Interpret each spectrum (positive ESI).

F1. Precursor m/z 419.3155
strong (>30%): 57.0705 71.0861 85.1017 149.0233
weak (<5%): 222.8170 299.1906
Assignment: Likely formula C26H42O4 ([M+H]+, ion C26H43O4+). Likely class: Benzene and substituted derivatives. It comes off at 3 s.
Structure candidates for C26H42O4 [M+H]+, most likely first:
Diisononyl phthalate, CC(C)CCCCCCOC(=O)c1ccccc1C(=O)OCCCCCCC(C)C 0.30
Bis(3,5,5-trimethylhexyl) phthalate, CC(CCOC(=O)c1ccccc1C(=O)OCCC(C)CC(C)(C)C)CC(C)(C)C 0.05
bis(2,4-dimethylheptyl) benzene-1,2-dicarboxylate, CCCC(C)CC(C)COC(=O)c1ccccc1C(=O)OCC(C)CC(C)CCC 0.03
not listed 0.62
Annotated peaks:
57.0705: C4H9+
71.0861: C5H11+
85.1017: C6H13+
149.0233: C8H5O3+

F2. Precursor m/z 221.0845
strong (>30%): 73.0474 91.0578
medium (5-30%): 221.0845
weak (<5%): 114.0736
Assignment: Reads as metal adduct ion. It comes off at 4 s.

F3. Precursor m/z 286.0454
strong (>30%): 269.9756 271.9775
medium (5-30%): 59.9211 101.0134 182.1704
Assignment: Reads as inorganic or metal-containing ion. It comes off at 5 s.

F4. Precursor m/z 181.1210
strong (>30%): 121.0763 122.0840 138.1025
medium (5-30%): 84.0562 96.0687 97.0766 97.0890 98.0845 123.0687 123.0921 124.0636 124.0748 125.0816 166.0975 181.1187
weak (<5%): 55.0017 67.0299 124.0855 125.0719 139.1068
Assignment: Low-mass fragments fit 166.0975 C8H12N3O+, 138.1025 C7H12N3+, 123.0921 C7H11N2+, 121.0763 C7H9N2+, 84.0562 C3H6N3+. It comes off at 5 s.

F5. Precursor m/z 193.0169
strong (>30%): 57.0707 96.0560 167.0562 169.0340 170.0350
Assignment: Reads as siloxane background ion. This scan alone may not settle the call. It comes off at 6 s.

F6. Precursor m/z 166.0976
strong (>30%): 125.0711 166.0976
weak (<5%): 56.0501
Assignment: The ion is C8H12N3O+. This scan alone may not settle the call. It comes off at 11 s.
Annotated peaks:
56.0501: C3H6N+
125.0711: C6H9N2O+ loss of C2H3N
166.0976: C8H12N3O+ precursor

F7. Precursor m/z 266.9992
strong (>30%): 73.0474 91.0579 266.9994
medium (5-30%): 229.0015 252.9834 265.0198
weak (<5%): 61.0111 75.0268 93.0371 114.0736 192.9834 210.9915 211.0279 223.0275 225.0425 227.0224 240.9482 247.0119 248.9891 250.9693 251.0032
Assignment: Reads as metal adduct ion. It comes off at 11 s.

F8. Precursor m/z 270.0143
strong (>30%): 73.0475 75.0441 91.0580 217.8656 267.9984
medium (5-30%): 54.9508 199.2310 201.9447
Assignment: Reads as siloxane background ion. This scan alone may not settle the call. It comes off at 11 s.

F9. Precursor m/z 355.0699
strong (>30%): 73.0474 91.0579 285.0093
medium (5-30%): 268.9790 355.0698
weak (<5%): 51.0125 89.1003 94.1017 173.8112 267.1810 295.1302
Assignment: Reads as siloxane background ion. It comes off at 12 s.

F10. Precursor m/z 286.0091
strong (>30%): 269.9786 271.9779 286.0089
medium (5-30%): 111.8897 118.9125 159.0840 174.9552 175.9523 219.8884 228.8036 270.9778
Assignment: Reads as inorganic or metal-containing ion. This scan alone may not settle the call. It comes off at 12 s.

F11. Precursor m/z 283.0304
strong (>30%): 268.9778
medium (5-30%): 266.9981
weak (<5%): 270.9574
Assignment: Reads as inorganic or metal-containing ion. It comes off at 14 s.

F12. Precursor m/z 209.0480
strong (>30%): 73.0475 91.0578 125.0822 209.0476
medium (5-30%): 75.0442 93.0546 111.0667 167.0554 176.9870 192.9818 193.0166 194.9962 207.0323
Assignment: Reads as metal adduct ion. It comes off at 15 s.

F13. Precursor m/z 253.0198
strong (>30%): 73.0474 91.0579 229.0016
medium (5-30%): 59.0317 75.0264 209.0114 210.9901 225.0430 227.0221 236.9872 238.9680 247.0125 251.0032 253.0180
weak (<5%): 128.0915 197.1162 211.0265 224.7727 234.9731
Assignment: Probably not a sample metabolite as such: iron adduct ion, FeC7H17O4S+. It comes off at 15 s.

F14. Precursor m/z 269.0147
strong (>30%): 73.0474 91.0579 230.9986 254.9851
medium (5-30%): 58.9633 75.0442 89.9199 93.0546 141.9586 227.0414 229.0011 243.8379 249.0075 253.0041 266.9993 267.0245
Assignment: No confident match or formula. It comes off at 16 s.

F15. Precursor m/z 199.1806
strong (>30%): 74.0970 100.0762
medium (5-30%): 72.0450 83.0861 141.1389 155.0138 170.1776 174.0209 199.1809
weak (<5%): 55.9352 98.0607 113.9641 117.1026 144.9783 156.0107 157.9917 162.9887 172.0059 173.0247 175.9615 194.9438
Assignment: Likely formula C11H22N2O ([M+H]+, ion C11H23N2O+). It comes off at 17 s.
Structure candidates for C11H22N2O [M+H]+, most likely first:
3-cyclohexyl-1,1-diethylurea, CCN(CC)C(=O)NC1CCCCC1 0.36
not listed 0.64
Annotated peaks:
72.0450: C3H6NO+
74.0970: C4H12N+
83.0861: C6H11+
100.0762: C5H10NO+ loss of C6H13N
141.1389: C8H17N2+ loss of C3H6O
199.1809: C11H23N2O+ precursor

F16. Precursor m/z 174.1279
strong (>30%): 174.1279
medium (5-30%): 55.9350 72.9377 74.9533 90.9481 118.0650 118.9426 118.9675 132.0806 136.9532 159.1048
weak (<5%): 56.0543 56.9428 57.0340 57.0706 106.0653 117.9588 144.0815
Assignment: Likely formula C12H15N ([M+H]+, ion C12H16N+). It comes off at 19 s.

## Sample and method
Instrument: Q Exactive HF
Study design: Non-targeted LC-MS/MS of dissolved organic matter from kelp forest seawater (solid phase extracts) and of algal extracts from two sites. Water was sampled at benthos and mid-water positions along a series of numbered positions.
Sample metadata: run type: blank
Title: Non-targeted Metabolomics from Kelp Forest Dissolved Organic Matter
